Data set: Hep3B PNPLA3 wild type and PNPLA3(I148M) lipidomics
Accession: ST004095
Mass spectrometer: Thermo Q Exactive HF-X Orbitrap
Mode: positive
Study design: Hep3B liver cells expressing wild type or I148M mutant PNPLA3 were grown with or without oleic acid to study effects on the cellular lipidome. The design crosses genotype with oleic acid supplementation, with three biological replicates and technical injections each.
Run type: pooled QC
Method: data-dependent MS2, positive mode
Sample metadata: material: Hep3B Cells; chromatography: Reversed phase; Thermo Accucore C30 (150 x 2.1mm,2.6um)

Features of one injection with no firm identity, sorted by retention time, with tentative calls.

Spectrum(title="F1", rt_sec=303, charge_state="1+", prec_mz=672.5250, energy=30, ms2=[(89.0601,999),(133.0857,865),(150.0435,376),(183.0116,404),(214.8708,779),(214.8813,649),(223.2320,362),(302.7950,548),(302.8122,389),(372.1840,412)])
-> Best ion formula, uncertain: C34H74NO11+. Some main peaks are unassigned, so the spectrum may be mixed.

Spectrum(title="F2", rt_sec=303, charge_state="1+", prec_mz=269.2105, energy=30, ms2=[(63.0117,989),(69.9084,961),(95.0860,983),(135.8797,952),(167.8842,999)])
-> Best ion formula, uncertain: C16H29O3+. This ion alone may not settle the call. Some main peaks are unassigned, so the spectrum may be mixed.

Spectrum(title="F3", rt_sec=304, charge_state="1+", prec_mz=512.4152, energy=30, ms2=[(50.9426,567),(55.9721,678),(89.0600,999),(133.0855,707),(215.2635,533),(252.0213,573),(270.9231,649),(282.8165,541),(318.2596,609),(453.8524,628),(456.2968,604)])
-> Best ion formula, uncertain: C26H58NO8+. Some main peaks are unassigned, so the spectrum may be mixed.

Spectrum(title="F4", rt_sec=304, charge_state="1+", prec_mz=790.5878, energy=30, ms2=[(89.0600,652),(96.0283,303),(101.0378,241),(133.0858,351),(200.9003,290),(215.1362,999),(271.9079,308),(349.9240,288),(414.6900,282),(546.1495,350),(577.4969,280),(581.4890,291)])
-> No formula scored well. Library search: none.

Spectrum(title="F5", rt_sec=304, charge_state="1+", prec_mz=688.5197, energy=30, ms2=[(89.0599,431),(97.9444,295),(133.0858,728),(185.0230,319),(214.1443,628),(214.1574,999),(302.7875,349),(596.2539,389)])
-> Best ion formula, uncertain: C34H74NO12+.
Fragment ions: 89.0599 = C4H9O2+; 133.0858 = C6H13O3+; 214.1443 = C11H20NO3+

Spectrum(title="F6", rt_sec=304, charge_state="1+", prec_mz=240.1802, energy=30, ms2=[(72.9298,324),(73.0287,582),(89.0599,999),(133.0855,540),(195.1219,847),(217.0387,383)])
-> Best ion formula, uncertain: C10H26NO5+. This spectrum alone may not be enough to confirm it.

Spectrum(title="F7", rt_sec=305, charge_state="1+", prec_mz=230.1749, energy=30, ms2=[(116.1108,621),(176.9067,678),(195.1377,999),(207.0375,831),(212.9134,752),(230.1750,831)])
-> Best ion formula, uncertain: C12H24NO3+. Some main peaks are unassigned, so the spectrum may be mixed. The spectrum may be mixed.

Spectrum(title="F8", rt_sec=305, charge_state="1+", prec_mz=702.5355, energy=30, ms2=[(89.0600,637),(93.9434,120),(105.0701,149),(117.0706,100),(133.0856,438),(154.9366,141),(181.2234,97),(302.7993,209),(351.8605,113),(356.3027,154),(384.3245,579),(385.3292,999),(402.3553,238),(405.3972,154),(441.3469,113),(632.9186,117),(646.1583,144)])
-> No formula scored well. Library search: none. The spectrum may be mixed.

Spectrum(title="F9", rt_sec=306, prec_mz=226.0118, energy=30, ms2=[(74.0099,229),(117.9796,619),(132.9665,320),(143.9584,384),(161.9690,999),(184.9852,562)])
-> Reads as inorganic or metal-containing ion. The spectrum may be mixed.

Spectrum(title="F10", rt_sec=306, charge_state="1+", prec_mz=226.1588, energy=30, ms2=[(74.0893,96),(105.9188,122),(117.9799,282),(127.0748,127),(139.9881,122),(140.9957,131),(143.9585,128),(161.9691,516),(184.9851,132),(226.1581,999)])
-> Reads as inorganic or metal-containing ion. The spectrum may be mixed.

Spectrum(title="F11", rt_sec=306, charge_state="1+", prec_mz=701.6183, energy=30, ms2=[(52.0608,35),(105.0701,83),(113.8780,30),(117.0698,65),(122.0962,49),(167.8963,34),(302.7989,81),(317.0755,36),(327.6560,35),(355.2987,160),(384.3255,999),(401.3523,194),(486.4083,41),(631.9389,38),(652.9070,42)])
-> Best ion formula, uncertain: C44H81N2O4+.

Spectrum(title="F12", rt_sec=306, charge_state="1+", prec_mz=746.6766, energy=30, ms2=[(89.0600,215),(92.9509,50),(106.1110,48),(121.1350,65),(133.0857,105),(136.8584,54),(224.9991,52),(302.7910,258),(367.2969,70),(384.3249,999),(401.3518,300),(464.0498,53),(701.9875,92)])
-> No formula scored well. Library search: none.

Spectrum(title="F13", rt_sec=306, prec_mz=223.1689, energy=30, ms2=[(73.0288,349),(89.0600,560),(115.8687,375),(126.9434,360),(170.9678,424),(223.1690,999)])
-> Best ion formula, uncertain: C14H23O2+. A better scan would help confirm this.

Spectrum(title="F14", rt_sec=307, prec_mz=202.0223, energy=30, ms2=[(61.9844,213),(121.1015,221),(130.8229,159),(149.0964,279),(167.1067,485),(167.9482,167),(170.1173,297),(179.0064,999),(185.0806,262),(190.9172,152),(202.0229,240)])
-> No formula scored well. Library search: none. The spectrum may be mixed.

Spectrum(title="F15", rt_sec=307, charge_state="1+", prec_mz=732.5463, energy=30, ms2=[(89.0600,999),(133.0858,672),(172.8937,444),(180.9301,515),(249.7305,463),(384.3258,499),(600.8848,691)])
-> Best ion formula, uncertain: C36H78NO13+.
Fragment ions: 89.0600 = C4H9O2+; 133.0858 = C6H13O3+; 384.3258 = C26H42NO+

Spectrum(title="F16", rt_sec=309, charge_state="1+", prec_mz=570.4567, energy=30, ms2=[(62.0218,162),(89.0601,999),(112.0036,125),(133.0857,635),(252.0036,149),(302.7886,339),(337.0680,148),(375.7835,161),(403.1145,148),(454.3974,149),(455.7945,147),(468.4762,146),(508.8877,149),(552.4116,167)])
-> No formula scored well. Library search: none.

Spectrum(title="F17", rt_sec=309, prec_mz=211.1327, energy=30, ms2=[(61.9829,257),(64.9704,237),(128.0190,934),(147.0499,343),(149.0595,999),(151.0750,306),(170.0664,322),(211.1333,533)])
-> Best ion formula, uncertain: C12H19O3+. Some main peaks are unassigned, so the spectrum may be mixed. The spectrum may be mixed.

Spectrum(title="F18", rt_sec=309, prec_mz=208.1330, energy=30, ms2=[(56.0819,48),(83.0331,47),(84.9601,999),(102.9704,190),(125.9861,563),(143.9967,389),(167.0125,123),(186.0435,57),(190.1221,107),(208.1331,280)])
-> Best ion formula, uncertain: C12H18NO2+. This spectrum alone may not be enough to confirm it. Some main peaks are unassigned, so the spectrum may be mixed. The spectrum may be mixed.

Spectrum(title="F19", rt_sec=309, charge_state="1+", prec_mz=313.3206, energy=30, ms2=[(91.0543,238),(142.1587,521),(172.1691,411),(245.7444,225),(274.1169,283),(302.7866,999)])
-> Best ion formula, uncertain: C19H41N2O+. This spectrum alone may not be enough to confirm it. Some main peaks are unassigned, so the spectrum may be mixed.

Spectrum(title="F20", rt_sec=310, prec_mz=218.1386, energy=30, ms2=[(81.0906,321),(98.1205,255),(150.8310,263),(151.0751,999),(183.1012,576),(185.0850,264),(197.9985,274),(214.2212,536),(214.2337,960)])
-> Best ion formula, uncertain: C10H20NO4+. The spectrum may be mixed.

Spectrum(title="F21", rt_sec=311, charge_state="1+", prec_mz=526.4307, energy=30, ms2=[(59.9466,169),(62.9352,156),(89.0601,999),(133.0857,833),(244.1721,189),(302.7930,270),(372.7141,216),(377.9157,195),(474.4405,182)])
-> Best ion formula, uncertain: C27H60NO8+.

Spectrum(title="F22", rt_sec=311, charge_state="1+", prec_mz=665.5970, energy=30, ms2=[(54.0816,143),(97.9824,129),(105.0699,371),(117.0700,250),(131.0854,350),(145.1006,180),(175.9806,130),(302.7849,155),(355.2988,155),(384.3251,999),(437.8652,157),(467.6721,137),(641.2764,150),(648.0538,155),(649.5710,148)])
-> No formula scored well. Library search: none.
